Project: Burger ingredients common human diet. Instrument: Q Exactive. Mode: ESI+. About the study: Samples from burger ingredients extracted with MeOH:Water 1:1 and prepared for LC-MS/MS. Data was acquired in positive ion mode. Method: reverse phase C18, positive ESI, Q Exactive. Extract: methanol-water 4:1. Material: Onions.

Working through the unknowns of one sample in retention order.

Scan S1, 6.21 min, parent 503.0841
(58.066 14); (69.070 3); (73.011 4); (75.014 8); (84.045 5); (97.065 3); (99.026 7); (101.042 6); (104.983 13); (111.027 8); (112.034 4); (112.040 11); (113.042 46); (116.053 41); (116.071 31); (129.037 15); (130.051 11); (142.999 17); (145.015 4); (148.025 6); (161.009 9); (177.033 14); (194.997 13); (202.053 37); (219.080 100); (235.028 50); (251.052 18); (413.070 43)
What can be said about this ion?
By mass alone: 116.071 C5H10NO2+, 84.045 C4H6NO+, 58.066 C3H8N+. No confident formula. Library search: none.

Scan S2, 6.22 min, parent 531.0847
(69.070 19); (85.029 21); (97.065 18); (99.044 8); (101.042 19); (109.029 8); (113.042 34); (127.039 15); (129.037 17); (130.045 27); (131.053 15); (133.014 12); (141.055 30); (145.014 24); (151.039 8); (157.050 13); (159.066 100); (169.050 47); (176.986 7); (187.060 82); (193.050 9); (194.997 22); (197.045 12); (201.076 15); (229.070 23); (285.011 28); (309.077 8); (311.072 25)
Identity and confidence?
By mass alone: 169.050 C8H9O4+, 159.066 C7H11O4+, 157.050 C7H9O4+, 141.055 C7H9O3+, 127.039 C6H7O3+, 109.029 C6H5O2+, 99.044 C5H7O2+, 97.065 C6H9O+, 85.029 C4H5O2+, 69.070 C5H9+. No confident formula. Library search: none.

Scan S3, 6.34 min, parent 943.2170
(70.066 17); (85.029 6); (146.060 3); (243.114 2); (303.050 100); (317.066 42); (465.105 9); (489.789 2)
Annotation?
By mass alone: 85.029 C4H5O2+, 70.066 C4H8N+. No confident formula. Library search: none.

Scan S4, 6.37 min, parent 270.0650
(58.066 7) <C3H8N+>; (73.011 100) <C3H5S+>; (104.983 2); (106.999 2); (116.053 3); (122.027 2); (145.032 14) <C6H9O2S+>; (149.046 37) <C6H13S2+>; (162.059 20) <C6H12NO2S+>
What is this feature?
Best ion formula, uncertain: C9H20NO2S3+. Likely class: Carboxylic acids and derivatives.
Chance of each structure for C9H19NO2S3 [M+H]+: CCCSSC(CC)SCC(N)C(=O)O (in silico) (17%); not listed (83%)

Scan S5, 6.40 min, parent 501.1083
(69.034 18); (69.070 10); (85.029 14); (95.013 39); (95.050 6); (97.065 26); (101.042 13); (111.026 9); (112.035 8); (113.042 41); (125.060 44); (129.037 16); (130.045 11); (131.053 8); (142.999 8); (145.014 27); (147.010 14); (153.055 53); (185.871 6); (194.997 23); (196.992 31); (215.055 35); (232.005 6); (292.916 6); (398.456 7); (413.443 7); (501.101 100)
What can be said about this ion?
By mass alone: 153.055 C8H9O3+, 125.060 C7H9O2+, 97.065 C6H9O+, 95.050 C6H7O+, 95.013 C5H3O2+, 85.029 C4H5O2+, 69.070 C5H9+, 69.034 C4H5O+. No confident formula. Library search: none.

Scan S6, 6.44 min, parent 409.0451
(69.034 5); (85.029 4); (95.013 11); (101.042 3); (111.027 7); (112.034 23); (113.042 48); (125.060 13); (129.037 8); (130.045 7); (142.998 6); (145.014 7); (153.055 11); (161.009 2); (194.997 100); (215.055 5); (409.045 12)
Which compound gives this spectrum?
Tentative formulas, best first: C15H13N4O8S+ 0.57. The first would be C15H12N4O8S as [M+H]+. Assuming C15H13N4O8S+: assigned ions: 153.055 C8H9O3+, 142.998 C5H3O5+, 125.060 C7H9O2+, 111.027 C6H7S+, 95.013 C5H3O2+, 85.029 C4H5O2+, 69.034 C4H5O+. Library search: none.

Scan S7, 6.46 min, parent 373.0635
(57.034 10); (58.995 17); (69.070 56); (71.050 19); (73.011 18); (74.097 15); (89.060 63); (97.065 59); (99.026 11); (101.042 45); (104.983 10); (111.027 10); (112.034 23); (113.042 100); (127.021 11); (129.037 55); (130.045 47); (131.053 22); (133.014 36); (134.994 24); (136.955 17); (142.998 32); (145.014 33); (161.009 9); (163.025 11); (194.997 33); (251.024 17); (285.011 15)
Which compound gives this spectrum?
By mass alone: 97.065 C6H9O+, 89.060 C4H9O2+, 74.097 C4H12N+, 71.050 C4H7O+, 69.070 C5H9+, 57.034 C3H5O+. Tentative formulas, best first: C13H17N4O5S2+ 0.23. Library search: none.

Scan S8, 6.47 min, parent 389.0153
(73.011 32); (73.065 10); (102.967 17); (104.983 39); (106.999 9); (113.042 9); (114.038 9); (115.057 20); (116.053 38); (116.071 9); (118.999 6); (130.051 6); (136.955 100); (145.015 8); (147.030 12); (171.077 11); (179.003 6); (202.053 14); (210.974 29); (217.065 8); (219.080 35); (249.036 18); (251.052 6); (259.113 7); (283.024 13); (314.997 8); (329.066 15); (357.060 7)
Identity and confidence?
By mass alone: 171.077 C7H11N2O3+, 116.071 C5H10NO2+, 73.065 C4H9O+. No confident formula. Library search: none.

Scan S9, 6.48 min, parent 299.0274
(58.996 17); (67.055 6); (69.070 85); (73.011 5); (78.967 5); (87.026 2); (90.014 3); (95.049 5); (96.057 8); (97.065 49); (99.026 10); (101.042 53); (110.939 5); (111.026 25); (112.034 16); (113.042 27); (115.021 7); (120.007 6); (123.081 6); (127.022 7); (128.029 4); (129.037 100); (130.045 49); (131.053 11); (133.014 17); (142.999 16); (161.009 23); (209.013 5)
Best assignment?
By mass alone: 97.065 C6H9O+, 95.049 C6H7O+, 69.070 C5H9+, 67.055 C5H7+. Tentative formulas, best first: C10H11N4O3S2+ 0.42. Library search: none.

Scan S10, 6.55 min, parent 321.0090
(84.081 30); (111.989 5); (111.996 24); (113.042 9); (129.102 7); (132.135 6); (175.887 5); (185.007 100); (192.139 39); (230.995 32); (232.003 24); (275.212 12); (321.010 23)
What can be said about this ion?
By mass alone: 84.081 C5H10N+. No confident formula. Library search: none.

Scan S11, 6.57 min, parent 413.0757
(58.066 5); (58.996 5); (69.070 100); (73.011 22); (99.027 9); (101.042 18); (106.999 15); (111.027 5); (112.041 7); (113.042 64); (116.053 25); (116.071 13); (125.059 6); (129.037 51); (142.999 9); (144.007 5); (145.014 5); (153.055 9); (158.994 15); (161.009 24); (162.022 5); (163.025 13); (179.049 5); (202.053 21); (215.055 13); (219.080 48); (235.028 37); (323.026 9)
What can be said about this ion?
By mass alone: 153.055 C8H9O3+, 145.014 C5H5O5+, 116.071 C5H10NO2+, 69.070 C5H9+, 58.066 C3H8N+. No confident formula. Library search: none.

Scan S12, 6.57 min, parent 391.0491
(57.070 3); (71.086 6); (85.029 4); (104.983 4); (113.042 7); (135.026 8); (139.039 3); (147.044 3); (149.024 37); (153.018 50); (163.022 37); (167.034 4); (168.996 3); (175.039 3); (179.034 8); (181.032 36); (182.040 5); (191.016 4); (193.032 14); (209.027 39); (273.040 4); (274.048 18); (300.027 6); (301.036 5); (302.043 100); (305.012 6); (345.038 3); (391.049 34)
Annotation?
Tentative formulas, best first: C18H15O8S+ 0.84. The first would be C18H14O8S as [M+H]+. Assuming C18H15O8S+: main product ions: 305.012 C14H9O6S+, 301.036 C15H9O7+, 209.027 C10H9O3S+, 193.032 C10H9O2S+, 181.032 C9H9O2S+, 179.034 C9H7O4+, 163.022 C9H7OS+, 153.018 C7H5O4+, 149.024 C8H5O3+, 135.026 C8H7S+, 113.042 C6H9S+, 104.983 C2HO5+. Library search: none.

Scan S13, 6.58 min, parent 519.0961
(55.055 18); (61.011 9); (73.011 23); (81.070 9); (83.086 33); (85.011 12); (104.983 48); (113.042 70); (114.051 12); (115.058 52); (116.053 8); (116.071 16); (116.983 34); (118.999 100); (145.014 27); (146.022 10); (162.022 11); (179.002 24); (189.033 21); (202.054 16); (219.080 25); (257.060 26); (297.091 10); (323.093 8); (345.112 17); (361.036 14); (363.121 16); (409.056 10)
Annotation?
By mass alone: 116.071 C5H10NO2+, 83.086 C6H11+, 81.070 C6H9+, 55.055 C4H7+. No confident formula. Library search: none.

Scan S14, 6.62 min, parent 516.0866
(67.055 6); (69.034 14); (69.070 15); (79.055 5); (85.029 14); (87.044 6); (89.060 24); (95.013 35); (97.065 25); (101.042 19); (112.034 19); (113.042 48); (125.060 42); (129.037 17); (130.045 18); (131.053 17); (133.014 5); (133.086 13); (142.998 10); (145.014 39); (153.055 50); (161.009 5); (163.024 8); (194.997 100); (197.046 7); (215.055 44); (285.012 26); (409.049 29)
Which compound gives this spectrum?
By mass alone: 153.055 C8H9O3+, 142.998 C5H3O5+, 133.086 C6H13O3+, 125.060 C7H9O2+, 97.065 C6H9O+, 95.013 C5H3O2+, 89.060 C4H9O2+, 87.044 C4H7O2+, 85.029 C4H5O2+, 79.055 C6H7+, 69.070 C5H9+, 69.034 C4H5O+, 67.055 C5H7+. No confident formula. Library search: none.

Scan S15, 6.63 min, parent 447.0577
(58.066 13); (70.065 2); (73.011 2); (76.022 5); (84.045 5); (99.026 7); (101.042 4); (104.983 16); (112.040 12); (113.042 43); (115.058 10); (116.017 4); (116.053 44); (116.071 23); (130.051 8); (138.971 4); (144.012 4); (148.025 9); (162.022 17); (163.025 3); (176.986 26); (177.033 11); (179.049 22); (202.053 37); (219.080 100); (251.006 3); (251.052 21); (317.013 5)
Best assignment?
By mass alone: 116.071 C5H10NO2+, 112.040 C5H6NO2+, 58.066 C3H8N+. No confident formula. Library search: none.
